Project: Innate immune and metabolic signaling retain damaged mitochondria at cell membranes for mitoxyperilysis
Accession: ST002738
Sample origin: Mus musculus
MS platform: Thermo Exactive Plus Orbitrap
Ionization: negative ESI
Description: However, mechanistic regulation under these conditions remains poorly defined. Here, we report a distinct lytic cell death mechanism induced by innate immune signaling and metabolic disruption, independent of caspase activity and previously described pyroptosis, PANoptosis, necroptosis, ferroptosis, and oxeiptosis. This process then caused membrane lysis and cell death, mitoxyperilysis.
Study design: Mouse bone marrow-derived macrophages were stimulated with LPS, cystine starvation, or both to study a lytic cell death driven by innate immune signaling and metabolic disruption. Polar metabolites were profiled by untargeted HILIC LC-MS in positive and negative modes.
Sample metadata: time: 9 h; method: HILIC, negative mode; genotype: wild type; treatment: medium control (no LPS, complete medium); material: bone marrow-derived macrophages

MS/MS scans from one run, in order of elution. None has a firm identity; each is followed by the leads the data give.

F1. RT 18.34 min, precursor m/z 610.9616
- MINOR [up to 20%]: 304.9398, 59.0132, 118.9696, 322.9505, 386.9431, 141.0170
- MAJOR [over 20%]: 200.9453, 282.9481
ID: Reads as inorganic or metal-containing ion. Confidence 0.80.

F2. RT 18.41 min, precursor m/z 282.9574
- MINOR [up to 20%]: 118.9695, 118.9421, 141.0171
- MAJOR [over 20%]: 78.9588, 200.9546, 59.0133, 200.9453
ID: Reads as inorganic or metal-containing ion. Confidence 0.80. The spectrum may be mixed.

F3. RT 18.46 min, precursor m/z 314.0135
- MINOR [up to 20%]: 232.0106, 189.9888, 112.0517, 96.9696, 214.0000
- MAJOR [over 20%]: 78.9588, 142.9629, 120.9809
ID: Reads as inorganic or metal-containing ion. Confidence 0.80.

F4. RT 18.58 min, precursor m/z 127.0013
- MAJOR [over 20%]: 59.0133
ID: Best ion formula, uncertain: C3H2F3O2-. Some main peaks are unassigned, so the spectrum may be mixed.

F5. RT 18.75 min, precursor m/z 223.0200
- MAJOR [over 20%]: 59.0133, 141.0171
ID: Probably not a sample metabolite as such: salt cluster ion, C6H9O6Na2-. Confidence 0.97.

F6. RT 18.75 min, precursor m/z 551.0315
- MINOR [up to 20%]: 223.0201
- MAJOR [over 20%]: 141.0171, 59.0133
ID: Probably not a sample metabolite as such: salt cluster ion, C14H21O14Na6-. Confidence 0.94.

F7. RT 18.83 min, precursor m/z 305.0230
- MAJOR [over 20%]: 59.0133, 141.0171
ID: Probably not a sample metabolite as such: salt cluster ion, C8H12O8Na3-. Confidence 0.97.

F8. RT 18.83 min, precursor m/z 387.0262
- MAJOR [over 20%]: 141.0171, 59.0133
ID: Probably not a sample metabolite as such: salt cluster ion, C10H15O10Na4-. Confidence 0.95.

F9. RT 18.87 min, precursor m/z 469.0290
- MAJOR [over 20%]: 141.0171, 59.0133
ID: Probably not a sample metabolite as such: salt cluster ion, C12H18O12Na5-. Confidence 0.92.

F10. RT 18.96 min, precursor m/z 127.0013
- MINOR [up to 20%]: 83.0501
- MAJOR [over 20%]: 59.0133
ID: Best ion formula, uncertain: C3H2F3O2-. Some main peaks are unassigned, so the spectrum may be mixed.

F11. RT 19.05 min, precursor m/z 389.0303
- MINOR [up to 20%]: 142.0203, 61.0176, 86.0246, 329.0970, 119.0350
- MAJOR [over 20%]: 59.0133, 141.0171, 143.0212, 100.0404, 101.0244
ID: Small ions: 119.0350 C4H7O4-, 101.0244 C4H5O3-, 100.0404 C4H6NO2-, 86.0246 C3H4NO2-.

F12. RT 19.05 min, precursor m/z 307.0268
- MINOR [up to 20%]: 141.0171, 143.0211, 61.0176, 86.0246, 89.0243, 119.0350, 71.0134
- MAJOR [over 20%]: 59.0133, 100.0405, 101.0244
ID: Small ions: 119.0350 C4H7O4-, 101.0244 C4H5O3-, 100.0405 C4H6NO2-, 89.0243 C3H5O3-, 86.0246 C3H4NO2-, 71.0134 C3H3O2-.

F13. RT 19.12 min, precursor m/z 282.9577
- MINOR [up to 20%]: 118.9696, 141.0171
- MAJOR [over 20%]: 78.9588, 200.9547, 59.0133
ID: Reads as inorganic or metal-containing ion. Confidence 0.80.

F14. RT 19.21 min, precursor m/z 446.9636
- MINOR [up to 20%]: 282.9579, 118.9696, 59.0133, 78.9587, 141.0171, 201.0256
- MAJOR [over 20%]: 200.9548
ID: Reads as inorganic or metal-containing ion. Confidence 0.80.

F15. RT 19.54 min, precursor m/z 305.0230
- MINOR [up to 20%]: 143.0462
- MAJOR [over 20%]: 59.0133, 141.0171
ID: Probably not a sample metabolite as such: salt cluster ion, C8H12O8Na3-. Confidence 0.97.

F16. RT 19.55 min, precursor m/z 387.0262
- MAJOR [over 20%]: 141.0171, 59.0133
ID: Probably not a sample metabolite as such: salt cluster ion, C10H15O10Na4-. Confidence 0.95.

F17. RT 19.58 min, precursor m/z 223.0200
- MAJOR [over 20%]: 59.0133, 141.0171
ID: Probably not a sample metabolite as such: salt cluster ion, C6H9O6Na2-. Confidence 0.97.

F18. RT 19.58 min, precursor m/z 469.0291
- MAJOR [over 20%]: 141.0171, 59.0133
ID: Probably not a sample metabolite as such: salt cluster ion, C12H18O12Na5-. Confidence 0.92.

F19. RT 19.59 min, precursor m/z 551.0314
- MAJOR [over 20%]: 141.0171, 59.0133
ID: Probably not a sample metabolite as such: salt cluster ion, C14H21O14Na6-. Confidence 0.94.

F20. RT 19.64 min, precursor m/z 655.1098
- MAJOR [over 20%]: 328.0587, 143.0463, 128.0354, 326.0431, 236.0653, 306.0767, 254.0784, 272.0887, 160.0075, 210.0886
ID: Small ions: 143.0463 C5H7N2O3-, 128.0354 C5H6NO3-.

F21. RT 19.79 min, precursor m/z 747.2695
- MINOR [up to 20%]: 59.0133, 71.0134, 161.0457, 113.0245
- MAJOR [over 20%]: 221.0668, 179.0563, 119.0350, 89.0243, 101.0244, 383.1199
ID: Best ion formula, uncertain: C28H47N2O21-. Confidence 0.62.
Fragment ions: 59.0133 C2H3O2-; 71.0134 C3H3O2-; 89.0243 C3H5O3-; 101.0244 C4H5O3-; 113.0245 C5H5O3-; 119.0350 C4H7O4-; 161.0457 C6H9O5-; 179.0563 C6H11O6-; 221.0668 C8H13O7-
Possible structures for C28H48N2O21 [M-H]- (probability): Glycan Man2a, CC(=O)NC1C(O)OC(CO)C(OC2OC(CO)C(OC3OC(COC4OC(CO)C(O)C(O)C4O)C(O)C(O)C3O)C(O)C2NC(C)=O)C1O (0.13); CC(=O)NC1C(O)OC(COC2OC(CO)C(OC3OC(COC4OC(CO)C(O)C(O)C4O)C(O)C(O)C3O)C(O)C2NC(C)=O)C(O)C1O (in silico) (0.06); CC(=O)NC1C(O)OC(CO)C(OC2OC(CO)C(OC3OC(CO)C(OC4OC(CO)C(O)C(O)C4O)C(O)C3O)C(O)C2NC(C)=O)C1O (0.05); none of these (0.76)

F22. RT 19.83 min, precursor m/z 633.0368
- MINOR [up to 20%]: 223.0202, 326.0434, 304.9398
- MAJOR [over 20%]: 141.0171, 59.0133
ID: Probably not a sample metabolite as such: salt cluster ion, C16H24O16Na7-. Confidence 0.83.

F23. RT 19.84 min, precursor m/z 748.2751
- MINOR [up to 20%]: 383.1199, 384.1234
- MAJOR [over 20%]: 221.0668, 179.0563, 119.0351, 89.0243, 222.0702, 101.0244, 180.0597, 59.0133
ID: Small ions: 119.0351 C4H7O4-, 101.0244 C4H5O3-, 89.0243 C3H5O3-. Possible markers: 89.0243 (lactate).

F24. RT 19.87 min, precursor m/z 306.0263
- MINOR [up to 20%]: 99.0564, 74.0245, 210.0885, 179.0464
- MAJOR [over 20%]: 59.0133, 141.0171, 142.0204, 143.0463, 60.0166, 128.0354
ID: Small ions: 143.0463 C5H7N2O3-, 99.0564 C4H7N2O-, 74.0245 C2H4NO2-.

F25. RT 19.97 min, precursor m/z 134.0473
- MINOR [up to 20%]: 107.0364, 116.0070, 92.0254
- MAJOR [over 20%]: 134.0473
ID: Tentatively Adenine, Nc1nc[nH]c2ncnc1-2 or a related isomer (C5H5N5, [M-H]-). Confidence 0.52.
Fragment ions: 92.0254 C4H2N3- (loss of CH2N2); 107.0364 C4H3N4- (loss of HCN); 134.0473 precursor
Possible structures for C5H5N5 [M-H]- (probability): Adenine, Nc1nc[nH]c2ncnc1-2 (0.48); 1H-Pyrazolo[3,4-d]pyrimidin-4-amine, Nc1ncnc2[nH]ncc12 (0.14); 1,6-dihydroimidazo[4,5-e][1,2,4]triazepine, C1=NNC=Nc2nc[nH]c21 (0.03); none of these (0.35)

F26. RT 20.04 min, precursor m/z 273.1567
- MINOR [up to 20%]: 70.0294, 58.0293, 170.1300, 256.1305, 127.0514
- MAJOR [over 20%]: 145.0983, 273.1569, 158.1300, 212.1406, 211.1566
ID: Tentatively Gln-Lys, NCCCCC(NC(=O)C(N)CCC(N)=O)C(=O)O or a related isomer (C11H22N4O4, [M-H]-). Class: Carboxylic acids and derivatives. Confidence 0.54.
Fragment ions: 58.0293 C2H4NO-; 70.0294 C3H4NO-; 127.0514 C5H7N2O2- (loss of C6H14N2O2); 145.0983 C6H13N2O2- (loss of C5H8N2O2); 158.1300 C7H16N3O- (loss of C4H5NO3); 170.1300 C8H16N3O- (loss of C3H5NO3); 211.1566 C10H19N4O- (loss of CH2O3); 212.1406 C10H18N3O2- (loss of CH3NO2); 256.1305 C11H18N3O4- (loss of NH3); 273.1569 precursor
Possible structures for C11H22N4O4 [M-H]- (probability): Gln-Lys, NCCCCC(NC(=O)C(N)CCC(N)=O)C(=O)O (0.54); none of these (0.46)

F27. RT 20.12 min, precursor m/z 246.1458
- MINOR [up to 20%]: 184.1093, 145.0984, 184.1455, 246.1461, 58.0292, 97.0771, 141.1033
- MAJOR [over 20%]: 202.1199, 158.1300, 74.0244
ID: Likely Lysyl threonine, CC(O)C(NC(=O)C(N)CCCCN)C(=O)O or a close isomer (C10H21N3O4, [M-H]-). Class: Carboxylic acids and derivatives. Confidence 0.72.
Fragment ions: 74.0244 C2H4NO2- (loss of C8H16N2O2); 145.0984 C6H13N2O2- (loss of C4H7NO2); 158.1300 C7H16N3O- (loss of C3H4O3); 184.1093 C8H14N3O2- (loss of C2H6O2); 202.1199 C8H16N3O3- (loss of C2H4O); 246.1461 precursor
Possible structures for C10H21N3O4 [M-H]- (probability): Lysyl threonine, CC(O)C(NC(=O)C(N)CCCCN)C(=O)O (0.72); none of these (0.28)

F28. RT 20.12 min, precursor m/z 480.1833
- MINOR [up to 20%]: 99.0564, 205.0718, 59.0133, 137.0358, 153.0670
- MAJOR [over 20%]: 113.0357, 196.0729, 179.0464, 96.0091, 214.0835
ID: Tentatively CC(=O)NC1C(NC(=O)CC(N)C(=O)O)OC(COC2OC(C)C(O)C(O)C2O)C(O)C1O or a related isomer (C18H31N3O12, [M-H]-). Class: Fatty Acyls. Confidence 0.55.
Fragment ions: 59.0133 C2H3O2-; 96.0091 C4H2NO2-; 99.0564 C4H7N2O-; 113.0357 C4H5N2O2-; 137.0358 C6H5N2O2-; 179.0464 C8H7N2O3-; 196.0729 C8H10N3O3-; 205.0718 C8H13O6-; 214.0835 C8H12N3O4-
Possible structures for C18H31N3O12 [M-H]- (probability): CC(=O)NC1C(NC(=O)CC(N)C(=O)O)OC(COC2OC(C)C(O)C(O)C2O)C(O)C1O (0.55); none of these (0.45)

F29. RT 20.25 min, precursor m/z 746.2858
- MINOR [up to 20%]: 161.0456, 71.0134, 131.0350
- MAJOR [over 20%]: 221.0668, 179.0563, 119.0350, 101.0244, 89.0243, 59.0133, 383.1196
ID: Ranked ion formulas (unconfirmed): C26H53NO21P-, score 0.62; C33H48NO18-, score 0.11. If C26H53NO21P-: assigned ions: 383.1196 C14H23O12-, 221.0668 C8H13O7-, 179.0563 C6H11O6-, 161.0456 C6H9O5-, 131.0350 C5H7O4-, 119.0350 C4H7O4-, 101.0244 C4H5O3-, 89.0243 C3H5O3-, 71.0134 C3H3O2-, 59.0133 C2H3O2-.

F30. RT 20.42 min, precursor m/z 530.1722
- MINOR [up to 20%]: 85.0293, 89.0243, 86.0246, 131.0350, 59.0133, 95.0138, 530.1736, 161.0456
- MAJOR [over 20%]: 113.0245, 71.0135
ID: Ranked ion formulas (unconfirmed): C19H32NO16-, score 0.84; C32H24N3O5-, score 0.11. If C19H32NO16-: peaks explained: 161.0456 C6H9O5-, 131.0350 C5H7O4-, 113.0245 C5H5O3-, 95.0138 C5H3O2-, 89.0243 C3H5O3-, 86.0246 C3H4NO2-, 85.0293 C4H5O2-, 71.0135 C3H3O2-, 59.0133 C2H3O2-.

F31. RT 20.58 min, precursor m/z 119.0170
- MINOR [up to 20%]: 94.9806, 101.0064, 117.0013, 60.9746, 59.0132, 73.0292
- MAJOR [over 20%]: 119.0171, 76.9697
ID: Reads as inorganic or metal-containing ion. Confidence 0.80.

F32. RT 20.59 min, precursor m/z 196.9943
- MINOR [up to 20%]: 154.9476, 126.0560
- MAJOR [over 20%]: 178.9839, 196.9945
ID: Losses from the precursor: H2O to 178.9839, C3H6 to 154.9476. Ranked ion formulas (unconfirmed): C7H8Cl2FO-, score 0.62; C5H9O4S2-, score 0.37. The first would be C7H9Cl2FO as [M-H]-. If C7H8Cl2FO-: assigned ions: 178.9839 C7H6Cl2F-, 154.9476 C4H2Cl2FO-.

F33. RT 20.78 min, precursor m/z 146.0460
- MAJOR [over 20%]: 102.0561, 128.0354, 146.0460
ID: Tentatively glutamic acid, NC(CCC(=O)O)C(=O)O (C5H9NO4, [M-H]-). Class: Carboxylic acids and derivatives. Confidence 0.56.
Fragment ions: 102.0561 C4H8NO2- (loss of CO2); 128.0354 C5H6NO3- (loss of H2O); 146.0460 precursor
Possible structures for C5H9NO4 [M-H]- (probability): glutamic acid, NC(CCC(=O)O)C(=O)O (0.56); none of these (0.44)

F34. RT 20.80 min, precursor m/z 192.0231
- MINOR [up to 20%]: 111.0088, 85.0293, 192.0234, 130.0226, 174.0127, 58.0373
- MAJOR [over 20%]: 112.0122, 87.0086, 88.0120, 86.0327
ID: Ion formula C6H7O7-; adduct and structure open. What was isolated is the M+1 isotope of that ion.
